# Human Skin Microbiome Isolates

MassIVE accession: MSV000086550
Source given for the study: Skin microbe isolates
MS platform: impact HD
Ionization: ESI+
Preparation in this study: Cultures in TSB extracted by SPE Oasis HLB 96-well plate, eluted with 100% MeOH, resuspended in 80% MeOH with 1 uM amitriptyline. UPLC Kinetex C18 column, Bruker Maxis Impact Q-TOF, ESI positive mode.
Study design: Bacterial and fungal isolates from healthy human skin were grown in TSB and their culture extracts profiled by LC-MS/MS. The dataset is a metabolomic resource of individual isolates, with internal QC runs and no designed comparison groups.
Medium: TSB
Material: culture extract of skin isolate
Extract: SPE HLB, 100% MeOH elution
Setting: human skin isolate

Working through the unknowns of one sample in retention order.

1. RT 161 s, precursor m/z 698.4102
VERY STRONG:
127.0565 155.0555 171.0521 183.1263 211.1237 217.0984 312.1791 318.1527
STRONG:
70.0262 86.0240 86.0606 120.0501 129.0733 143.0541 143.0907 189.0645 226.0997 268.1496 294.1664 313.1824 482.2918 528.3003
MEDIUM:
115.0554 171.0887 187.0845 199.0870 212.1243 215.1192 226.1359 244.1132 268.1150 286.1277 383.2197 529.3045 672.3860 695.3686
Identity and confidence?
By mass alone: 86.0240 C3H4NO2+.

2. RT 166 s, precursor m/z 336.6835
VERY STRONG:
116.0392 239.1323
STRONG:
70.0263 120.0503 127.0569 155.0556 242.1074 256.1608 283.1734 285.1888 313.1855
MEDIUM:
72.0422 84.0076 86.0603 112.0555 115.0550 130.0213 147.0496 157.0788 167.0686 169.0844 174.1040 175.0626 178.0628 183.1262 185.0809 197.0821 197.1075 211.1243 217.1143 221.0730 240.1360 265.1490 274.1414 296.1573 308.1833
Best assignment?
By mass alone: 86.0603 C4H8NO+, 84.0076 C3H2NO2+.

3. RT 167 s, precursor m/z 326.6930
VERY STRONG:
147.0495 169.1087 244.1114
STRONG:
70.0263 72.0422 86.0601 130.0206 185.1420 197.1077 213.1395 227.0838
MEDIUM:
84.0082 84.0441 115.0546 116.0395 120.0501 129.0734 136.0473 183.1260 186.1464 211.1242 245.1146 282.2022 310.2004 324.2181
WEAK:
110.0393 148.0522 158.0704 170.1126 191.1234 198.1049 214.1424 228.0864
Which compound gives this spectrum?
By mass alone: 115.0546 C9H7+, 86.0601 C4H8NO+, 84.0441 C4H6NO+, 84.0082 C3H2NO2+.

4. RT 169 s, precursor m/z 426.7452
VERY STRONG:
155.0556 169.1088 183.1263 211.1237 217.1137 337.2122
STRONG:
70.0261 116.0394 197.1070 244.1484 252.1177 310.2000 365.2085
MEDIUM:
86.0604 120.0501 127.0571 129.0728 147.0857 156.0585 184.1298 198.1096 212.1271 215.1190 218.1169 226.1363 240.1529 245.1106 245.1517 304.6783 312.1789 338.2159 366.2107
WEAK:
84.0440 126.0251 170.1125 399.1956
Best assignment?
By mass alone: 169.1088 C7H13N4O+, 86.0604 C4H8NO+.

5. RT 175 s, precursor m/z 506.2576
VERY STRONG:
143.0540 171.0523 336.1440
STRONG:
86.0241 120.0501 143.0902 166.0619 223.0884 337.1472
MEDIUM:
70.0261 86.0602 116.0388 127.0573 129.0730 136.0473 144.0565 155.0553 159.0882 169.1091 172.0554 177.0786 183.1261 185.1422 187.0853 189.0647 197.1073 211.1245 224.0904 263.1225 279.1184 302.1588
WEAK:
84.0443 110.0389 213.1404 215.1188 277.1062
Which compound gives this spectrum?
By mass alone: 86.0602 C4H8NO+, 86.0241 C3H4NO2+.

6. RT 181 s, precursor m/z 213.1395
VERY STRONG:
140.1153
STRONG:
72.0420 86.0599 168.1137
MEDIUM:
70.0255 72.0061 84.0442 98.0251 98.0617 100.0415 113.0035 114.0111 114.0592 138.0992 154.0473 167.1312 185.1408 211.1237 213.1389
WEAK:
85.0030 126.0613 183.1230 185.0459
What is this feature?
No confident match or formula.

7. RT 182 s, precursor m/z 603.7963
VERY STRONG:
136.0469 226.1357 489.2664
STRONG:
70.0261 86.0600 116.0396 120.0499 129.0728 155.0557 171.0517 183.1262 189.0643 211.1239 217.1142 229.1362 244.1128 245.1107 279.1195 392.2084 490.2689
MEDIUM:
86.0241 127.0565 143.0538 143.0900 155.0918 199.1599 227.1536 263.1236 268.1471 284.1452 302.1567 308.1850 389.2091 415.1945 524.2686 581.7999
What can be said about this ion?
By mass alone: 86.0600 C4H8NO+, 86.0241 C3H4NO2+.

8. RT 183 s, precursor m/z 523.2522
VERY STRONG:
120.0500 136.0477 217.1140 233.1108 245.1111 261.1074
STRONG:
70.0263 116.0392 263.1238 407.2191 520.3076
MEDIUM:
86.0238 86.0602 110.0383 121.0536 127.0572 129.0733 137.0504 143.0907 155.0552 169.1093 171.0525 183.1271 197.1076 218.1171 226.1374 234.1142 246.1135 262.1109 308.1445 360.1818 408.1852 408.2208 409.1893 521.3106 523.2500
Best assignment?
By mass alone: 86.0602 C4H8NO+, 86.0238 C3H4NO2+.

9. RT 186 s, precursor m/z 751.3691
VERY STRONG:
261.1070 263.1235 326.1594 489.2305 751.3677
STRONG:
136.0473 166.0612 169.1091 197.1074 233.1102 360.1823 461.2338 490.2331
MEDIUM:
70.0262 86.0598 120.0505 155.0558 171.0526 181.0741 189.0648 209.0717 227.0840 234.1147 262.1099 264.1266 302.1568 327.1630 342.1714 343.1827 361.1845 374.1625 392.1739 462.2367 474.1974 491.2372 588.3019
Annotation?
Ion formula probably C38H51N6O10+. The call may need more than this one scan.
Annotated peaks: m/z 751.3677 C38H51N6O10+ precursor | m/z 588.3019 C29H42N5O8+ loss of C9H9NO2 | m/z 489.2305 C19H33N6O9+ | m/z 474.1974 C22H28N5O7+ | m/z 360.1823 C21H22N5O+ | m/z 343.1827 C11H27N4O8+ | m/z 342.1714 C21H20N5+ | m/z 326.1594 C16H24NO6+ | m/z 302.1568 C9H24N3O8+ | m/z 263.1235 C10H19N2O6+ | m/z 261.1070 C8H15N5O5+• | m/z 209.0717 C13H9N2O+ | m/z 197.1074 C13H13N2+ | m/z 169.1091 C7H13N4O+ | m/z 166.0612 C7H8N3O2+ | m/z 86.0598 C4H8NO+
Chance of each structure for C38H50N6O10 [M+H]+: CC(C)C(NC(=O)C1CCCN1C(=O)C(N)Cc1ccc(O)cc1)C(=O)NC(CCC(=O)O)C(=O)N1CCCC1C(=O)NC(Cc1ccccc1)C(=O)O, p=0.49 | something else, p=0.51

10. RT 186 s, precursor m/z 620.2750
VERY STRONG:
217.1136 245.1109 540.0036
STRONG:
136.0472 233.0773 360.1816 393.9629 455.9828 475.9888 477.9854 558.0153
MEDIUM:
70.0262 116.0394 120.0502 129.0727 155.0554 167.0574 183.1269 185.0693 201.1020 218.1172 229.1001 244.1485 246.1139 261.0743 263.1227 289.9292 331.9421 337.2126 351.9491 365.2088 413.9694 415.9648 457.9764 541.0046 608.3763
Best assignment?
Ion formula probably C29H42N5O8S+. The call may need more than this one scan.

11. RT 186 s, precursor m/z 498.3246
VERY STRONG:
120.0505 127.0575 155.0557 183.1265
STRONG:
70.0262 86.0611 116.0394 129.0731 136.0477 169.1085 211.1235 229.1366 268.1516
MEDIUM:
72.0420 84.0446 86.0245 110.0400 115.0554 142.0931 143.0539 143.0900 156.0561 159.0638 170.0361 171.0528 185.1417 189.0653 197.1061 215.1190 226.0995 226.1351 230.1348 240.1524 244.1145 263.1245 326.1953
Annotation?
By mass alone: 169.1085 C7H13N4O+, 84.0446 C4H6NO+.

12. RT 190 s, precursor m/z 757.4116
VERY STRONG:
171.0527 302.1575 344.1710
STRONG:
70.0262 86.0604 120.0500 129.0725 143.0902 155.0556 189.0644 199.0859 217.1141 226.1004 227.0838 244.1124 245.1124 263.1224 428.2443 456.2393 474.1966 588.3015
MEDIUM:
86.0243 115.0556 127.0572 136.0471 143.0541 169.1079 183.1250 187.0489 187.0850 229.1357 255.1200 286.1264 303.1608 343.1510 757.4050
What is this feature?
By mass alone: 169.1079 C7H13N4O+, 86.0604 C4H8NO+.

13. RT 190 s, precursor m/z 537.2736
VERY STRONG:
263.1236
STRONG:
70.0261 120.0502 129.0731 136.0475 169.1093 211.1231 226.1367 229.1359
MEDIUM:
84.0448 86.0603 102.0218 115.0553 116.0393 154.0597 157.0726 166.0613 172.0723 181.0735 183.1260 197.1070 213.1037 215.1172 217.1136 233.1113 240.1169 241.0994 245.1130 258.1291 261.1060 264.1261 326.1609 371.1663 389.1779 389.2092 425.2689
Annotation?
By mass alone: 86.0603 C4H8NO+, 84.0448 C4H6NO+. Possible markers: 84.0448 (glutamate or glutamine fragment).

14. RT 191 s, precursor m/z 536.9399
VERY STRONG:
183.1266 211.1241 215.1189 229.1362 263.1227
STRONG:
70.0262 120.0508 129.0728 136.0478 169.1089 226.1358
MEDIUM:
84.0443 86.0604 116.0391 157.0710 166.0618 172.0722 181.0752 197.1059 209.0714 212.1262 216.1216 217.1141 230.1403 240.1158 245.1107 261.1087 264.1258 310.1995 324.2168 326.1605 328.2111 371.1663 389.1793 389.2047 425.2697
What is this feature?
By mass alone: 86.0604 C4H8NO+, 84.0443 C4H6NO+.

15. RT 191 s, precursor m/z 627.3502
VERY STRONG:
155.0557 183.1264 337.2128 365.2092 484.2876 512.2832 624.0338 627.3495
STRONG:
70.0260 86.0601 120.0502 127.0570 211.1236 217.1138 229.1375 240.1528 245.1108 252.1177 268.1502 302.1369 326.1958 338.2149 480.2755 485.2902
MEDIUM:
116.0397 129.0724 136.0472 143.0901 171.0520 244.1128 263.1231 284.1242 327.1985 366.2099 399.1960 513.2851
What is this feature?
By mass alone: 86.0601 C4H8NO+.

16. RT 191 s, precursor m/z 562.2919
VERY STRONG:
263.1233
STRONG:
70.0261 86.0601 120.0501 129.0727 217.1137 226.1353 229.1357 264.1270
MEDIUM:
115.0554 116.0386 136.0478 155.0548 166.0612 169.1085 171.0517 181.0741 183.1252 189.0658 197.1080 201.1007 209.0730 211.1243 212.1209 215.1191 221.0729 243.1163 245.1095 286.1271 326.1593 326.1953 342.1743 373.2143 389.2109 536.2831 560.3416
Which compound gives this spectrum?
By mass alone: 169.1085 C7H13N4O+, 86.0601 C4H8NO+.
